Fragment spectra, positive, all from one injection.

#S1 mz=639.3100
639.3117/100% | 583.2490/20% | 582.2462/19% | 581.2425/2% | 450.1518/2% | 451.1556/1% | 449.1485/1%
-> Ion formula probably C44H39N4O+. Estimated probability 0.75. Observed at 29.3 min.
Peaks:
- 451.1556 C30H19N4O+
- 581.2425 C41H31N3O+•
- 583.2490 C40H31N4O+
- 639.3117 precursor

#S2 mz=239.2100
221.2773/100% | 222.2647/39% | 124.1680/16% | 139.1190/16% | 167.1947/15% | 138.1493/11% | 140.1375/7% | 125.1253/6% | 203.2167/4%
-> Composition C14H27N2O+; not identified further. A better scan would help confirm this. Much of the strong signal is not assigned to this ion. Observed at 29.0 min.

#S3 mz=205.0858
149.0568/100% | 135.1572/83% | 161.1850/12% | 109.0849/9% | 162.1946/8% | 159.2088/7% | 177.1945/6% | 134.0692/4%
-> Composition C12H13O3+; not identified further. A better scan would help confirm this. Much of the strong signal is not assigned to this ion. Observed at 29.8 min.

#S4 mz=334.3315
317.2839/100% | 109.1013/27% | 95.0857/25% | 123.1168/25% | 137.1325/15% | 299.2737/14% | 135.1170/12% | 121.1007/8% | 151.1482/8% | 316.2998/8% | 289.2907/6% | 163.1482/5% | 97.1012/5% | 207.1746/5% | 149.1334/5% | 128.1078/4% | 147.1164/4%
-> Ion formula probably C19H44NO3+. Another ion of the same compound would help confirm this. Observed at 29.9 min.

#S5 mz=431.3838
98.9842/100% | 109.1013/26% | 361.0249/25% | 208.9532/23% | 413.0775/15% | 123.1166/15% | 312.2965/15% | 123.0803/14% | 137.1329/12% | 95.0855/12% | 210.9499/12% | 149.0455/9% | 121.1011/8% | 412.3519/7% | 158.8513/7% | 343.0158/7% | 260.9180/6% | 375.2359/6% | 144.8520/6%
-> Low-mass fragments fit 137.1329 C10H17+, 123.1166 C9H15+, 121.1011 C9H13+, 109.1013 C8H13+, 95.0855 C7H11+. Observed at 29.2 min.

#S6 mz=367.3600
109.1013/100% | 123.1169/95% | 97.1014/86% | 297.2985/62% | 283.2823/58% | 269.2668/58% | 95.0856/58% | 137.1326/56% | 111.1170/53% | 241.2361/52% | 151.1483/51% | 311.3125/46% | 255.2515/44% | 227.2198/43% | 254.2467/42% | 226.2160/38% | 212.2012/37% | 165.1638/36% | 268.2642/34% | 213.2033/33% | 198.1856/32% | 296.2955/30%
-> Low-mass fragments fit 165.1638 C12H21+, 151.1483 C11H19+, 137.1326 C10H17+, 123.1169 C9H15+, 111.1170 C8H15+, 109.1013 C8H13+, 97.1014 C7H13+, 95.0856 C7H11+. Observed at 29.7 min.

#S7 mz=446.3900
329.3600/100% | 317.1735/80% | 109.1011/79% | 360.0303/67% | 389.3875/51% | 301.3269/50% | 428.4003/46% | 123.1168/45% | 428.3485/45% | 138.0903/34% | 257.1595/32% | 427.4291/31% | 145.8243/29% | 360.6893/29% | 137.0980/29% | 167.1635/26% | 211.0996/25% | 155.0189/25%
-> Low-mass fragments fit 123.1168 C9H15+, 109.1011 C8H13+. Observed at 29.4 min.

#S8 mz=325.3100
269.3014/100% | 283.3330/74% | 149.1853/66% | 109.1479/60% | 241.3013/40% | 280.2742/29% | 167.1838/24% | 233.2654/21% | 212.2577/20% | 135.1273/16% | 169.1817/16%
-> Composition C21H41O2+; not identified further. A better scan would help confirm this. Much of the strong signal is not assigned to this ion. Observed at 28.9 min.

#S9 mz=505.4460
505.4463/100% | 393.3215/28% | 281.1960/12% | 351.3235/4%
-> Formula candidates: C29H61O6+ (74% of fragment height). If right, neutral C29H60O6, [M+H]+. Under C29H61O6+: assigned ions: 393.3215 C21H45O6+, 281.1960 C13H29O6+. Observed at 29.6 min.

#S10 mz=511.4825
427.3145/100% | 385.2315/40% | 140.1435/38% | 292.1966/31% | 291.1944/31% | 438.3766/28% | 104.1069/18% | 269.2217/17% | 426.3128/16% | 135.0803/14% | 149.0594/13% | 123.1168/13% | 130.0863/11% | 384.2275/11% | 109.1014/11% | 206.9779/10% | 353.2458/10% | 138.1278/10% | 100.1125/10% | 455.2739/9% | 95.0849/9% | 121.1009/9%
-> Low-mass fragments fit 140.1435 C9H18N+, 138.1278 C9H16N+, 123.1168 C9H15+, 121.1009 C9H13+, 109.1014 C8H13+, 104.1069 C5H14NO+, 100.1125 C6H14N+. Observed at 28.8 min.

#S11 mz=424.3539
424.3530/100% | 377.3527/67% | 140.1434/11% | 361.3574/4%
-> Formula candidates: C24H46N3O3+ (93% of fragment height). Low-mass fragments fit 140.1434 C9H18N+. Observed at 29.6 min.

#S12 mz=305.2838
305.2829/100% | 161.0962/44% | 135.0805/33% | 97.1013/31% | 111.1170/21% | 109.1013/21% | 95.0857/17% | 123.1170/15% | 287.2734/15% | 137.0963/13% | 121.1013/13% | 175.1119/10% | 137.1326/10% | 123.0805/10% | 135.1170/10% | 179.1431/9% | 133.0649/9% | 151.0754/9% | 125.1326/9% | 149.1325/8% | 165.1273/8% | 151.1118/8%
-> Composition C21H37O+; not identified further. Estimated probability 0.97. Observed at 29.0 min.
Peaks:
- 95.0857 C7H11+
- 97.1013 C7H13+
- 109.1013 C8H13+
- 111.1170 C8H15+
- 121.1013 C9H13+
- 123.0805 C8H11O+
- 123.1170 C9H15+
- 125.1326 C9H17+
- 135.0805 C9H11O+
- 135.1170 C10H15+
- 137.0963 C9H13O+
- 137.1326 C10H17+
- 149.1325 C11H17+
- 151.1118 C10H15O+
- 165.1273 C11H17O+
- 179.1431 C12H19O+
- 287.2734 C21H35+
- 305.2829 precursor

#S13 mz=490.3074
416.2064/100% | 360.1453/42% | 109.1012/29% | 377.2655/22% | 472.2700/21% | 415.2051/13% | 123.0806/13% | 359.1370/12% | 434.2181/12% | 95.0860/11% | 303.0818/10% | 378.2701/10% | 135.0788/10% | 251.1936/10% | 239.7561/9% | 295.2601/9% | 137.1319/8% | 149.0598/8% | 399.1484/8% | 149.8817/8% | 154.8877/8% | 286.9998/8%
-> Low-mass fragments fit 137.1319 C10H17+, 109.1012 C8H13+, 95.0860 C7H11+. Observed at 30.1 min.

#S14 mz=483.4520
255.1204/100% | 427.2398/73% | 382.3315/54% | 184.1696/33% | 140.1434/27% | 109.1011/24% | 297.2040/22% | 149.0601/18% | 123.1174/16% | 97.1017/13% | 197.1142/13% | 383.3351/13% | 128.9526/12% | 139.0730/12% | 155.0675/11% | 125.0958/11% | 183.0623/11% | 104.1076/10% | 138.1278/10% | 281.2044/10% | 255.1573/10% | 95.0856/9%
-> Low-mass fragments fit 140.1434 C9H18N+, 138.1278 C9H16N+, 123.1174 C9H15+, 109.1011 C8H13+, 104.1076 C5H14NO+, 97.1017 C7H13+, 95.0856 C7H11+. Observed at 29.9 min.

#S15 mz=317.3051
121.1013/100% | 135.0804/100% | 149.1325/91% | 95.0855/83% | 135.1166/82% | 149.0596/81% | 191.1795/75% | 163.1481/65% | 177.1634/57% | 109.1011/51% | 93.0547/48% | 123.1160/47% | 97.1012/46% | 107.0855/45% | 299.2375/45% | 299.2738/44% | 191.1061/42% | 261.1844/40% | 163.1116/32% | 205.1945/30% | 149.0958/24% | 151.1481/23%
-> A weak lead: MG O-16:0, C19H40O3, [M+H]+. Observed at 29.8 min.

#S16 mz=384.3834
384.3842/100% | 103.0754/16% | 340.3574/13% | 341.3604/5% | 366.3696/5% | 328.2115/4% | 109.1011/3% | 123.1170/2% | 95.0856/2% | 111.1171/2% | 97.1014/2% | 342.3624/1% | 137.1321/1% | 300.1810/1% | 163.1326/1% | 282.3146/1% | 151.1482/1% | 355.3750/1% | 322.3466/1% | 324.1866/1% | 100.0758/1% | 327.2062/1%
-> Likely formula C24H49NO2 ([M+H]+, ion C24H50NO2+). Estimated probability 0.80. Observed at 29.1 min.
Peaks:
- 95.0856 C7H11+
- 97.1014 C7H13+
- 100.0758 C5H10NO+
- 103.0754 C5H11O2+
- 109.1011 C8H13+
- 111.1171 C8H15+
- 123.1170 C9H15+
- 137.1321 C10H17+
- 151.1482 C11H19+
- 282.3146 C19H40N+
- 322.3466 C22H44N+
- 340.3574 C22H46NO+
- 384.3842 precursor

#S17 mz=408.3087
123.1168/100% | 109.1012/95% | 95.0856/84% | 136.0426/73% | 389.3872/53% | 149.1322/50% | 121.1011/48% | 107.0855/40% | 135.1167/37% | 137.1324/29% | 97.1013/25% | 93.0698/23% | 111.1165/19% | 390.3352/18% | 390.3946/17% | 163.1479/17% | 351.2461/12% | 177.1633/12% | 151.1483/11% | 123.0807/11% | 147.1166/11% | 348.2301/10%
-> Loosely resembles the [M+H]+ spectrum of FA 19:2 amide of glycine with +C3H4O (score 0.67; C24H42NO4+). Formula candidates: C24H42NO4+ (76% of fragment height). Low-mass fragments fit 163.1479 C12H19+, 151.1483 C11H19+, 149.1322 C11H17+, 147.1166 C11H15+, 137.1324 C10H17+, 135.1167 C10H15+, 123.1168 C9H15+, 121.1011 C9H13+, 111.1165 C8H15+, 109.1012 C8H13+, 107.0855 C8H11+, 97.1013 C7H13+, 95.0856 C7H11+, 93.0698 C7H9+. Observed at 29.2 min.

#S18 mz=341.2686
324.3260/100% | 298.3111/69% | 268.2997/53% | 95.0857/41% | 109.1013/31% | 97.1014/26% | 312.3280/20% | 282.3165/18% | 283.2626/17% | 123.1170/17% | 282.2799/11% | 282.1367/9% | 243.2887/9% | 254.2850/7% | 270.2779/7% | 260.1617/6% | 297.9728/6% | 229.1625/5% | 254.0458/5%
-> Ion formula probably C20H37O4+. Another ion of the same compound would help confirm this. Much of the strong signal is not assigned to this ion. Observed at 29.5 min.

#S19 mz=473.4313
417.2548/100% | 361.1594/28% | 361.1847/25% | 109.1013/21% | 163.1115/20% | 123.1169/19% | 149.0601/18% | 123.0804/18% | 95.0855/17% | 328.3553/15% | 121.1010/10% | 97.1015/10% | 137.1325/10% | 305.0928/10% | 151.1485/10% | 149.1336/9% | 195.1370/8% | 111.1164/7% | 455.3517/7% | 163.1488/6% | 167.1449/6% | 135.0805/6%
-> Low-mass fragments fit 163.1488 C12H19+, 151.1485 C11H19+, 149.1336 C11H17+, 137.1325 C10H17+, 123.1169 C9H15+, 121.1010 C9H13+, 111.1164 C8H15+, 109.1013 C8H13+, 97.1015 C7H13+, 95.0855 C7H11+. Observed at 29.3 min.

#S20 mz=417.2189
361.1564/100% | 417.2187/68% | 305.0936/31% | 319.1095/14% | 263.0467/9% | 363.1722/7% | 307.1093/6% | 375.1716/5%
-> Formula candidates: C24H34O4P+ (92% of fragment height). Neutral losses: C4H8 to 361.1564. Observed at 30.1 min.

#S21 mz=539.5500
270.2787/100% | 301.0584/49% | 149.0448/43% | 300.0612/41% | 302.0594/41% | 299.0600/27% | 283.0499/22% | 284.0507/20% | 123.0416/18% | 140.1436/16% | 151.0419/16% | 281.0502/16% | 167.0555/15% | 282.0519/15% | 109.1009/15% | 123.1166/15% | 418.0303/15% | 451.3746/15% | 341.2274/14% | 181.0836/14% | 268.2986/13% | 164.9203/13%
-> The ion at 270.2787 would be the monomer if this is a proton-bound dimer. Low-mass fragments fit 140.1436 C9H18N+, 123.1166 C9H15+, 109.1009 C8H13+. Observed at 29.1 min.

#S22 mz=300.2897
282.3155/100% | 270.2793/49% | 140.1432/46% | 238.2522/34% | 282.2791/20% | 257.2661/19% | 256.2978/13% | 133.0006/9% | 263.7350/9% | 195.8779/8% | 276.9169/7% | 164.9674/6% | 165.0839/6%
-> Ion formula probably C18H38NO2+. Estimated probability 0.83. Observed at 29.3 min.
Peaks:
- 140.1432 C9H18N+
- 238.2522 C16H32N+
- 270.2793 C17H36NO+
- 282.2791 C18H36NO+
Chance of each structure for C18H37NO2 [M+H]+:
- 2-[2-hydroxyethyl(tetradec-1-enyl)amino]ethanol, CCCCCCCCCCCCC=CN(CCO)CCO, p=0.14
- something else, p=0.86

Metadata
Sample origin: Homo sapiens
Instrument: LTQ Orbitrap Velos
Preparation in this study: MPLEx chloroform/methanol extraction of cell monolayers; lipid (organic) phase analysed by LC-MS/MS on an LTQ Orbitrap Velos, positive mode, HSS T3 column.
Time: 48 h
Treatment: icMERS-CoV infection
Material: primary human airway epithelial cells
Method: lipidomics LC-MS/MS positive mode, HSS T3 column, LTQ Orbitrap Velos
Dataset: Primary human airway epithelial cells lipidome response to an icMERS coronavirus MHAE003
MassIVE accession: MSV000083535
